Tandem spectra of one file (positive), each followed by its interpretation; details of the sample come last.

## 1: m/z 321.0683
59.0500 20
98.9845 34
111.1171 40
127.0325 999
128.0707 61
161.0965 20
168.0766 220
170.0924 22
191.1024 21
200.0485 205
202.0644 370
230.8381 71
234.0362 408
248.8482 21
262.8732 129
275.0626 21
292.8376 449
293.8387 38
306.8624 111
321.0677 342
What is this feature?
Ion C10H17N4O4S2+, likely [M+H]+ of C10H16N4O4S2; structure open. tR 8.2 min.
Chance of each structure for C10H16N4O4S2 [M+H]+: Cn1cnc(SSCC(N)C(=O)O)c1CC(N)C(=O)O (in silico), p=0.21; none of these, p=0.79
Annotated peaks: m/z 321.0677 C10H17N4O4S2+ (precursor); m/z 202.0644 C7H12N3O2S+; m/z 200.0485 C7H10N3O2S+; m/z 168.0766 C7H10N3O2+; m/z 128.0707 C6H10NO2+; m/z 127.0325 C5H7N2S+

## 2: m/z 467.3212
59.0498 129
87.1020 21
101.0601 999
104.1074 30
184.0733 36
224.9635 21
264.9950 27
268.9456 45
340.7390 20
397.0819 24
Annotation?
Ion formula probably C23H47O9+. tR 6.1 min.
Chance of each structure for C23H46O9 [M+H]+: CC(=O)OC(C)COC(C)COC(C)COC(C)COC(C)COC(C)COC(C)CO (in silico), p=0.11; none of these, p=0.89
Annotated peaks: m/z 101.0601 C5H9O2+; m/z 59.0498 C3H7O+

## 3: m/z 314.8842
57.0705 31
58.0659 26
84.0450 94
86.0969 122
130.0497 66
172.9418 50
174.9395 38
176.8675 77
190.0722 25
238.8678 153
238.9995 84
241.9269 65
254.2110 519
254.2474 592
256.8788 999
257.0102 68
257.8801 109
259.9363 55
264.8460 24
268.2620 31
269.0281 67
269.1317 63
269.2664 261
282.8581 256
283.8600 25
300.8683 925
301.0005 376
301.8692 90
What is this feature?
Reads as inorganic or metal-containing ion. tR 6.4 min.

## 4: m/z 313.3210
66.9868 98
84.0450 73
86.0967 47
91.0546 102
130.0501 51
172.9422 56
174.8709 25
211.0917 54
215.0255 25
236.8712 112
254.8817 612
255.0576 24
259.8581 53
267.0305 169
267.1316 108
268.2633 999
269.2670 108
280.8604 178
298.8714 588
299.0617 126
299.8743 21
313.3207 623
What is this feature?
Tentatively N-[3-(dimethylamino)propyl]tetradecanamide, CCCCCCCCCCCCCC(=O)NCCCN(C)C or a related isomer (C19H40N2O, [M+H]+). tR 5.4 min.

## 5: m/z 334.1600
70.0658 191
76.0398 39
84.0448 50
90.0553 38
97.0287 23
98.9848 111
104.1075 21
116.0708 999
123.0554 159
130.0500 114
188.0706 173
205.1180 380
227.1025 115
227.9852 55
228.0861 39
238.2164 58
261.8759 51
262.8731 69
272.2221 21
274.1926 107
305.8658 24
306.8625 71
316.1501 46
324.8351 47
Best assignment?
Ion formula probably C13H24N3O7+. tR 5.2 min.
Annotated peaks: m/z 227.1025 C10H15N2O4+; m/z 205.1180 C8H17N2O4+; m/z 188.0706 C11H10NO2+; m/z 130.0500 C5H8NO3+; m/z 123.0554 C6H7N2O+; m/z 116.0708 C5H10NO2+; m/z 84.0448 C4H6NO+; m/z 70.0658 C4H8N+

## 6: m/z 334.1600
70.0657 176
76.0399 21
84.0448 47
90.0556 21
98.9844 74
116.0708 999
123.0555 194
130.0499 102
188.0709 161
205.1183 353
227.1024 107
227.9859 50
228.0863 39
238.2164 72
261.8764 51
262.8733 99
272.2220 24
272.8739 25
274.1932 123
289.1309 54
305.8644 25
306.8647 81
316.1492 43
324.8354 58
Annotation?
Ion formula probably C13H24N3O7+. tR 5.8 min.
Annotated peaks: m/z 227.1024 C10H15N2O4+; m/z 205.1183 C8H17N2O4+; m/z 188.0709 C11H10NO2+; m/z 130.0499 C5H8NO3+; m/z 123.0555 C6H7N2O+; m/z 116.0708 C5H10NO2+; m/z 84.0448 C4H6NO+; m/z 70.0657 C4H8N+

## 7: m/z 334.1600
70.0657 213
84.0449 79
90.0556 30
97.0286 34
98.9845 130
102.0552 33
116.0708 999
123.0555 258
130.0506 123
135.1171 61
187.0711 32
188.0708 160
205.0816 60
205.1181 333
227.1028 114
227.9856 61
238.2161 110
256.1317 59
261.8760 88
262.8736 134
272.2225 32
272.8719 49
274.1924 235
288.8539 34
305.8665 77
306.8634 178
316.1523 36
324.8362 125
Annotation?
Ion formula probably C13H24N3O7+. tR 6.9 min.
Annotated peaks: m/z 227.1028 C10H15N2O4+; m/z 205.1181 C8H17N2O4+; m/z 205.0816 C7H13N2O5+; m/z 188.0708 C11H10NO2+; m/z 135.1171 C10H15+; m/z 130.0506 C5H8NO3+; m/z 123.0555 C6H7N2O+; m/z 116.0708 C5H10NO2+; m/z 84.0449 C4H6NO+; m/z 70.0657 C4H8N+

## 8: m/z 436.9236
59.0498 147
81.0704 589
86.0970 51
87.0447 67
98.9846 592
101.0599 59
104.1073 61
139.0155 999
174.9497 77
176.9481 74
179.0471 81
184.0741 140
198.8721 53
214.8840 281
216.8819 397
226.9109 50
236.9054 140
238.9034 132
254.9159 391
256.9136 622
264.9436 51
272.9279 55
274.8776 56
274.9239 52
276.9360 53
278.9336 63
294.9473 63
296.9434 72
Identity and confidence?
Reads as inorganic or metal-containing ion. tR 5.3 min.

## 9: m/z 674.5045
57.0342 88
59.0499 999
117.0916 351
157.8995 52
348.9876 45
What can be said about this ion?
[M+NH4]+ of C33H68O12; best candidate, uncertain: PPG (11), CC(O)COC(C)COC(C)COC(C)COC(C)COC(C)COC(C)COC(C)COC(C)COC(C)COC(C)CO. This ion alone may not settle the call. tR 8.0 min.
Annotated peaks: m/z 117.0916 C6H13O2+; m/z 59.0499 C3H7O+; m/z 57.0342 C3H5O+

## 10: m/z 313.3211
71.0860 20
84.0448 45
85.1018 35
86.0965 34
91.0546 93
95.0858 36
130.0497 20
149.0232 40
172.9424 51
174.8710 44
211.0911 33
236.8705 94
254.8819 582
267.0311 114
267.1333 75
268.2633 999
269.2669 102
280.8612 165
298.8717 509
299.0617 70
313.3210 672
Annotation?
Likely N-[3-(dimethylamino)propyl]tetradecanamide, CCCCCCCCCCCCCC(=O)NCCCN(C)C or a close isomer (C19H40N2O, [M+H]+). tR 6.4 min.

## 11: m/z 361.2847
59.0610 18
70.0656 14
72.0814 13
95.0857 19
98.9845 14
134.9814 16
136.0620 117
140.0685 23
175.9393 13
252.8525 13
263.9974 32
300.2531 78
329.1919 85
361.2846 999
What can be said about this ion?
Small ions: 136.0620 C5H6N5+, 95.0857 C7H11+, 72.0814 C4H10N+, 70.0656 C4H8N+, 59.0610 C2H7N2+. tR 6.3 min.

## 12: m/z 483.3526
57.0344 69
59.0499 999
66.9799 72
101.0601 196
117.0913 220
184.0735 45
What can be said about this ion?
[M+H]+ of C24H50O9; best candidate, uncertain: PPG (8), CC(O)COC(C)COC(C)COC(C)COC(C)COC(C)COC(C)COC(C)CO. tR 5.1 min.
Chance of each structure for C24H50O9 [M+H]+: PPG (8), CC(O)COC(C)COC(C)COC(C)COC(C)COC(C)COC(C)COC(C)CO, p=0.58; none of these, p=0.42
Annotated peaks: m/z 117.0913 C6H13O2+; m/z 101.0601 C5H9O2+; m/z 59.0499 C3H7O+; m/z 57.0344 C3H5O+

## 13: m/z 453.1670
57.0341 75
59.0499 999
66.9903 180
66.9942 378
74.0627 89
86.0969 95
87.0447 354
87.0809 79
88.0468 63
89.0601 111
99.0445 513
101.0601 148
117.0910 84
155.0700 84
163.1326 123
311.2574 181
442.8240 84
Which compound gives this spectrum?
Small ions: 117.0910 C6H13O2+, 101.0601 C5H9O2+, 99.0445 C5H7O2+, 89.0601 C4H9O2+, 87.0809 C5H11O+, 87.0447 C4H7O2+, 86.0969 C5H12N+, 57.0341 C3H5O+. tR 5.8 min.

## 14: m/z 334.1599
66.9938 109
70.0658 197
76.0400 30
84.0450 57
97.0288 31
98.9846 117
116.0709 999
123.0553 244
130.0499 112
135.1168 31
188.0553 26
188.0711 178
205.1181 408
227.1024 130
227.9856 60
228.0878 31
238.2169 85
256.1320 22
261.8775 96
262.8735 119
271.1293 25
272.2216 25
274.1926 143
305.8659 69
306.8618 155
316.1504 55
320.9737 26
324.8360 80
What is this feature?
Ion formula probably C13H24N3O7+. tR 6.3 min.
Annotated peaks: m/z 316.1504 C13H22N3O6+ loss of H2O; m/z 227.1024 C10H15N2O4+; m/z 205.1181 C8H17N2O4+; m/z 188.0711 C11H10NO2+; m/z 130.0499 C5H8NO3+; m/z 123.0553 C6H7N2O+; m/z 116.0709 C5H10NO2+; m/z 84.0450 C4H6NO+; m/z 70.0658 C4H8N+

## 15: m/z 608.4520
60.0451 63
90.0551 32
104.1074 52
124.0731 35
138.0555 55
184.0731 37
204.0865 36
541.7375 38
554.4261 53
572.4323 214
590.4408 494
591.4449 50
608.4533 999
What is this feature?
Ion formula probably C35H62NO7+. tR 6.1 min.

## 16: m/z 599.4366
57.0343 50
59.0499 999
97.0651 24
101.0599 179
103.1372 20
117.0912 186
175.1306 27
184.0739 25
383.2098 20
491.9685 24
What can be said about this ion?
Tentatively CC(O)COC(C)COC(C)COC(C)COC(C)COCC(C)OCC(C)OCC(C)OCC(C)OCC(C)O or a related isomer (C30H62O11, [M+H]+). Likely class: Organooxygen compounds. tR 5.9 min.
Chance of each structure for C30H62O11 [M+H]+: PPG (10), CC(O)COC(C)COC(C)COC(C)COC(C)COC(C)COC(C)COC(C)COC(C)COC(C)CO, p=0.30; CC(O)COC(C)COC(C)COC(C)COC(C)COCC(C)OCC(C)OCC(C)OCC(C)OCC(C)O, p=0.13; none of these, p=0.57
Annotated peaks: m/z 117.0912 C6H13O2+; m/z 101.0599 C5H9O2+; m/z 59.0499 C3H7O+; m/z 57.0343 C3H5O+

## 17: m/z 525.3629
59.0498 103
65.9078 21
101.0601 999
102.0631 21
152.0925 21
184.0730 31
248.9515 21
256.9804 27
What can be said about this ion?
Ion formula probably C26H53O10+. tR 6.0 min.
Annotated peaks: m/z 101.0601 C5H9O2+; m/z 59.0498 C3H7O+

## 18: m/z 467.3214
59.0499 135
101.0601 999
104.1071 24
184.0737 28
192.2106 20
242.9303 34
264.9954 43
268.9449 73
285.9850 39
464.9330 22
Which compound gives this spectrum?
Tentative formulas, best first: C23H47O9+ (score 0.09, explains 36%). Small ions: 101.0601 C5H9O2+. tR 5.4 min.

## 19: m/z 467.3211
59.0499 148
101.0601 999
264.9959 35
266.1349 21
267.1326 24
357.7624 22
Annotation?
Ion formula probably C23H47O9+. tR 7.9 min.
Chance of each structure for C23H46O9 [M+H]+: CC(=O)OC(C)COC(C)COC(C)COC(C)COC(C)COC(C)COC(C)CO (in silico), p=0.11; none of these, p=0.89
Annotated peaks: m/z 101.0601 C5H9O2+; m/z 59.0499 C3H7O+

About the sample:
Species: Bathymodiolus childressi
MS platform: Q Exactive
Preparation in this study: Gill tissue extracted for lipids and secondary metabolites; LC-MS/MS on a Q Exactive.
This injection: material: gill tissue
Dataset: Bathymodiolus comp
Keywords: metabolomics
